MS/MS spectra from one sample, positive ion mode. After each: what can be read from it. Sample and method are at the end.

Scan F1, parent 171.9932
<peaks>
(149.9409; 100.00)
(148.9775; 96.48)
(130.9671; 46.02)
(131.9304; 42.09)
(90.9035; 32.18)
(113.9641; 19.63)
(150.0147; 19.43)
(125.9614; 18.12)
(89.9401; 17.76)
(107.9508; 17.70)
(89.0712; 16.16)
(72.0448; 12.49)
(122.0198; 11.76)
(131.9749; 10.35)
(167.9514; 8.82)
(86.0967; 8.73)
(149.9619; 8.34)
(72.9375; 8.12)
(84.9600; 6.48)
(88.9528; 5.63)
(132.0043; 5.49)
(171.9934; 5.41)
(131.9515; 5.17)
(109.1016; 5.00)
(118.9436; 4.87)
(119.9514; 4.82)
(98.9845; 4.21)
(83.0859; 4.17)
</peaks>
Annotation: Reads as inorganic or metal-containing ion. (p = 0.80). Elutes at 0.1 min.

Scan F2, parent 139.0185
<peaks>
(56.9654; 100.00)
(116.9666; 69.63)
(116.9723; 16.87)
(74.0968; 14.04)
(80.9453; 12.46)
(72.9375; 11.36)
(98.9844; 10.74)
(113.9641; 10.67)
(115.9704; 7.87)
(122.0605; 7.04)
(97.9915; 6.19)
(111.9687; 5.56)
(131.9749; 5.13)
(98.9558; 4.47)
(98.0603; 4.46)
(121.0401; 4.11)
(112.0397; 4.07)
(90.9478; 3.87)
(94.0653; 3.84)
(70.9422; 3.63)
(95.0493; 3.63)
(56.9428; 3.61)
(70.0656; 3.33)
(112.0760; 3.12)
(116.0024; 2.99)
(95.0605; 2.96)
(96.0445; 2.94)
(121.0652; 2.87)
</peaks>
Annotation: Reads as inorganic or metal-containing ion. (p = 0.80). Elutes at 0.1 min.

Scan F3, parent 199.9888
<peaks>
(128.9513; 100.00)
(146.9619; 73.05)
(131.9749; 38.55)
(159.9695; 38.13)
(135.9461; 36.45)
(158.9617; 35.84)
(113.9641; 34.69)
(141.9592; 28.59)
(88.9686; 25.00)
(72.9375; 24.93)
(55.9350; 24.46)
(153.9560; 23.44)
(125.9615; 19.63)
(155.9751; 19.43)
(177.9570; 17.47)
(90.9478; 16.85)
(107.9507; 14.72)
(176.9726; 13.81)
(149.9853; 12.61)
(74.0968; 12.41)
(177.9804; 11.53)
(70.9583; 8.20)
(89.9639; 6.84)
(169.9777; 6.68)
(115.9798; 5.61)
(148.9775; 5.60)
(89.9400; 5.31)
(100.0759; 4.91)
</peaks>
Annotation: Reads as inorganic or metal-containing ion. (p = 0.80). Elutes at 0.1 min.

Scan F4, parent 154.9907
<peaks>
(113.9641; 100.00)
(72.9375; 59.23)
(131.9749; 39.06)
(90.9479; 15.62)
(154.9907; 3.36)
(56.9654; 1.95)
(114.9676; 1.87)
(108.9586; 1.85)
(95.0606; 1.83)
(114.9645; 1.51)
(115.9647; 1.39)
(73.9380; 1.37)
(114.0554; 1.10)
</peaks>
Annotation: Reads as inorganic or metal-containing ion. (p = 0.80). Elutes at 0.1 min.

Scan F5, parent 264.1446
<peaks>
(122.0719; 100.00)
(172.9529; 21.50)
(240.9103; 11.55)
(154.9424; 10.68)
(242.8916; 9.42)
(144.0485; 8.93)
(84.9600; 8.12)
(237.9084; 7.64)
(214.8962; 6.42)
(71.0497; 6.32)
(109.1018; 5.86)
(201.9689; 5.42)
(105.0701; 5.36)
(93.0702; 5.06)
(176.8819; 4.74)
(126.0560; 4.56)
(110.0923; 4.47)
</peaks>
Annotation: Fragments with one fitting formula: 122.0719 C6H8N3+, 71.0497 C4H7O+. No confident formula. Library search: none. Elutes at 0.1 min.

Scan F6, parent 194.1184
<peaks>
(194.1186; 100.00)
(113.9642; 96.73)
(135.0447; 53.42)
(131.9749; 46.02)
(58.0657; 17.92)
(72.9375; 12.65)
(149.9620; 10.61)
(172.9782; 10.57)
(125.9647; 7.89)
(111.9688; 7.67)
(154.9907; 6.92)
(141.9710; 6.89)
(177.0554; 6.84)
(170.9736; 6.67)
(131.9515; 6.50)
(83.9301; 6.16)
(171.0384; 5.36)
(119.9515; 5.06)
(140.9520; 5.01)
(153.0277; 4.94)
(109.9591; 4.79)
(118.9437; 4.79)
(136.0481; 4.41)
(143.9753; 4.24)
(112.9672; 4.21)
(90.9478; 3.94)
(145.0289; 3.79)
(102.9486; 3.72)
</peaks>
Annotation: Precursor loses C3H9N to 135.0447. Likely formula C11H15NO2 ([M+H]+, ion C11H16NO2+). Much of the strong signal is not assigned to this ion. Elutes at 0.1 min.

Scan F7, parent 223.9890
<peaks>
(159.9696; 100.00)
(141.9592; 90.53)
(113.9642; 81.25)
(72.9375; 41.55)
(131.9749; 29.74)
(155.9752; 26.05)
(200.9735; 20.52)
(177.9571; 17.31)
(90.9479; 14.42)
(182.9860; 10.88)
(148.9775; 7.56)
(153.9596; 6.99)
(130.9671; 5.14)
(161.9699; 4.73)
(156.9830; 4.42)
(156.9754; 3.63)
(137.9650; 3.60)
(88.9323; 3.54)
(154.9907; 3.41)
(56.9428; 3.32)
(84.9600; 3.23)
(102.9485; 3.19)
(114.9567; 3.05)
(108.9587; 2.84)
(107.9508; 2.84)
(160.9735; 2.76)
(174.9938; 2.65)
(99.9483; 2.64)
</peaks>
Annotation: Reads as inorganic or metal-containing ion. (p = 0.80). Elutes at 0.1 min.

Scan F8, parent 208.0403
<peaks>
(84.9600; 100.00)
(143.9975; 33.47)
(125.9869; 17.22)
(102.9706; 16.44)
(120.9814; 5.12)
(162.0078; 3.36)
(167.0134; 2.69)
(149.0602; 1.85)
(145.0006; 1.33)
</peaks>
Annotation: Reads as calcium adduct ion (CaC7H10N3O2+). (p = 0.80). Elutes at 0.1 min.

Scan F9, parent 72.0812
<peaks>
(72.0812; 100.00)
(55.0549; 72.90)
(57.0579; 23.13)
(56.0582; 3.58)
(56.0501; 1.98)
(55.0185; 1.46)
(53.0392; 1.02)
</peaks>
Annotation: Precursor loses NH3 to 55.0549. Ion formula probably C4H10N+. (p = 0.87). Elutes at 0.1 min.

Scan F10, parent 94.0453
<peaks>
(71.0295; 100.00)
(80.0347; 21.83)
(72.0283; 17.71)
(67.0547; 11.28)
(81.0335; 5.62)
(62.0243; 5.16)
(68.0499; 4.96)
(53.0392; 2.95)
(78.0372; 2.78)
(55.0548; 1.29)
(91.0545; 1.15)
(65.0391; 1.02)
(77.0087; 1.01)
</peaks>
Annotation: No confident formula. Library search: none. Elutes at 0.1 min.

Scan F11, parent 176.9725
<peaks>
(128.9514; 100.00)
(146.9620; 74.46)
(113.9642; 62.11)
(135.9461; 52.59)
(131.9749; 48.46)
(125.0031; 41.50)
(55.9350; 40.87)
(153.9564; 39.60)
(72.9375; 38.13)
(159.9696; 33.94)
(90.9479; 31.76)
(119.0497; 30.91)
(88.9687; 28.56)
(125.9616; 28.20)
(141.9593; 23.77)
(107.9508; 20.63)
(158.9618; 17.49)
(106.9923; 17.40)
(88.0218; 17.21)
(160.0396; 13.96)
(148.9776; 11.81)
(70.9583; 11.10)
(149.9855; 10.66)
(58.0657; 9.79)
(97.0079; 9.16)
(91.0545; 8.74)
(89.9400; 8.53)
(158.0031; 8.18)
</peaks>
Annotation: Reads as inorganic or metal-containing ion. (p = 0.80). Elutes at 0.1 min.

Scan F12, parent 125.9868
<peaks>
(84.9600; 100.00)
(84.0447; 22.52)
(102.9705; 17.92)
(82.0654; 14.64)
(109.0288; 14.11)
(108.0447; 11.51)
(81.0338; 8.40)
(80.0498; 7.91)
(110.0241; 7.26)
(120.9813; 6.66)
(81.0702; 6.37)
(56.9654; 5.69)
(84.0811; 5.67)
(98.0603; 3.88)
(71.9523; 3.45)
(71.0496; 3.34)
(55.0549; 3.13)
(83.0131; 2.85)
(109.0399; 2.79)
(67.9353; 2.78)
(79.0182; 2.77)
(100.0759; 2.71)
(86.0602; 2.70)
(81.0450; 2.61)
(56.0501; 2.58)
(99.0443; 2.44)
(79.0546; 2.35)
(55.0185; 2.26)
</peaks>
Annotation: Reads as calcium adduct ion (CaC3H4NO2+). (p = 0.65). Elutes at 0.2 min.

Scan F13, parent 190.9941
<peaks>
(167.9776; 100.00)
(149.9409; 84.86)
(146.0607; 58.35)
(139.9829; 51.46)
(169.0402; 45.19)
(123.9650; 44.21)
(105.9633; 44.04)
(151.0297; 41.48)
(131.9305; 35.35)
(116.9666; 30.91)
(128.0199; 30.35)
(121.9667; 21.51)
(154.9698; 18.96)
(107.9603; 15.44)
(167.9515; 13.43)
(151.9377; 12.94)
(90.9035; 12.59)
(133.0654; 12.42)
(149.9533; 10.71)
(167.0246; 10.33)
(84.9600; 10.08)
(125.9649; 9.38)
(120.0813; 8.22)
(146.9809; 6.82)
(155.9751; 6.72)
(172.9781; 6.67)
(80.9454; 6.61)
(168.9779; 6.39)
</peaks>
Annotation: Reads as inorganic or metal-containing ion. (p = 0.80). Elutes at 0.2 min.

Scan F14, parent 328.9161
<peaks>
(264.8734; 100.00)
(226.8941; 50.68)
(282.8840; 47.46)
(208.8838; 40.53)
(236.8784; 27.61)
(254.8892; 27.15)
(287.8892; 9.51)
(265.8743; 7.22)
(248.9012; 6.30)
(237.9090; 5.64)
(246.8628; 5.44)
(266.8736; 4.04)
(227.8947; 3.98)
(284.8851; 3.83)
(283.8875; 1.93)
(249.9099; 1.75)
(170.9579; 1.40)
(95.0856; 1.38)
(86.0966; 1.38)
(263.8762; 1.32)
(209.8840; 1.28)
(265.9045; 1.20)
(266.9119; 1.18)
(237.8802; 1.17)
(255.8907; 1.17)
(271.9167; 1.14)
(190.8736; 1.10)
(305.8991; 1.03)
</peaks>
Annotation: Reads as inorganic or metal-containing ion. (p = 0.80). Elutes at 0.2 min.

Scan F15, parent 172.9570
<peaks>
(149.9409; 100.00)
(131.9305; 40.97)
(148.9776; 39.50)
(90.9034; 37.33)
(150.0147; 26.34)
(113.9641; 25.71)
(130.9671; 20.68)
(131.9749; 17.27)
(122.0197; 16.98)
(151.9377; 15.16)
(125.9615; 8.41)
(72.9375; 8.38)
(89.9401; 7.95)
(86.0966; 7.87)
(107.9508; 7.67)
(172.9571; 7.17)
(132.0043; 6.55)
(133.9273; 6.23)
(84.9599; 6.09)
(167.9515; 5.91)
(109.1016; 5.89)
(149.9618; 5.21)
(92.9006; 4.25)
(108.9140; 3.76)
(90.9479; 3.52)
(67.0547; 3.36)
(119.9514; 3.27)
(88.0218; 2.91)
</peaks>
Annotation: Reads as inorganic or metal-containing ion. (p = 0.80). Elutes at 0.2 min.

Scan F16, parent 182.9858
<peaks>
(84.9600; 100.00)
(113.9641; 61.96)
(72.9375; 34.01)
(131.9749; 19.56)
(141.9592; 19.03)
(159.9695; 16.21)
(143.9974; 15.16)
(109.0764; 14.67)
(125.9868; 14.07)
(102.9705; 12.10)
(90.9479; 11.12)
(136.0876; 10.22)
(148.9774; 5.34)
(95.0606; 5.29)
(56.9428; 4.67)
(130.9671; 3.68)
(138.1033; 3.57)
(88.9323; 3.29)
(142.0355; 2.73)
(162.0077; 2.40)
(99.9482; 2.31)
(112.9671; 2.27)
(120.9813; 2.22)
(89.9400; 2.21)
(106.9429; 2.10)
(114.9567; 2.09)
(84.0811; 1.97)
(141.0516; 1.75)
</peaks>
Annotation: Reads as inorganic or metal-containing ion. (p = 0.80). Elutes at 0.2 min.

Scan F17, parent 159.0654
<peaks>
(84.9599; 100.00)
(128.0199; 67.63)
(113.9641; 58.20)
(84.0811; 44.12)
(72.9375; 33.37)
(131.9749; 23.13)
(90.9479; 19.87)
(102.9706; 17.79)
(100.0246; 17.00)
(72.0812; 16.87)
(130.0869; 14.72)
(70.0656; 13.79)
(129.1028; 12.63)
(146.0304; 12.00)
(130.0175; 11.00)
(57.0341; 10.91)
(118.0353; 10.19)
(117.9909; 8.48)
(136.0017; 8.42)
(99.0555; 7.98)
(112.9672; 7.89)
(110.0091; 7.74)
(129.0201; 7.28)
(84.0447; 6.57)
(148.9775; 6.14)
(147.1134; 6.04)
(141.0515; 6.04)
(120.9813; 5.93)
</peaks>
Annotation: Fragments with one fitting formula: 99.0555 C4H7N2O+, 84.0447 C4H6NO+, 57.0341 C3H5O+. No confident formula. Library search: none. Elutes at 0.2 min.

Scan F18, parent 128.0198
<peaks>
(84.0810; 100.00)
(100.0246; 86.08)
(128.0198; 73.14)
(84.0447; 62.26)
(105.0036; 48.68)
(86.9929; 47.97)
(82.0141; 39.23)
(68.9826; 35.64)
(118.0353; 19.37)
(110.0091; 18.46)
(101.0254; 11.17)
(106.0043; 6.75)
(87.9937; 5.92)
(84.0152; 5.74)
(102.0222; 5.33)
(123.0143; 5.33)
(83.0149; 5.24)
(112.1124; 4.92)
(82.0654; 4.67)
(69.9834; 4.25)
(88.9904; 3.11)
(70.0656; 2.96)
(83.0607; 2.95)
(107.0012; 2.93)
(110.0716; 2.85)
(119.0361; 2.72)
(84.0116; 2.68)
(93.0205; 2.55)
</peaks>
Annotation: Reads as magnesium adduct ion (MgC3H6NO3+). (p = 0.86). Elutes at 0.2 min.

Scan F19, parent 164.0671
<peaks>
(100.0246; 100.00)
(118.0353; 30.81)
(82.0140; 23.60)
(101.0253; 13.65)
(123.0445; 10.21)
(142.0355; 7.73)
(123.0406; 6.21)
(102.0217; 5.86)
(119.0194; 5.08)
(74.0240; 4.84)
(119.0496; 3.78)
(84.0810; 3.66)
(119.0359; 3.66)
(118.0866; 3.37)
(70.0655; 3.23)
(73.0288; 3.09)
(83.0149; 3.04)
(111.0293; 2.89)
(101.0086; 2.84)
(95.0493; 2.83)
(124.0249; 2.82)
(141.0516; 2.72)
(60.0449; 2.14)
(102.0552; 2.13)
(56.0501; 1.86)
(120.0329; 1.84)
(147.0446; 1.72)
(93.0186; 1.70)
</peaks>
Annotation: Reads as magnesium adduct ion (MgC6H10N3O+). (p = 0.87). Elutes at 0.3 min.

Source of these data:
Organism: Mus musculus
MS platform: Q-Exactive
Genotype: Apoe knockout
Material: feces
Title: ApoEKO IHC mousegut
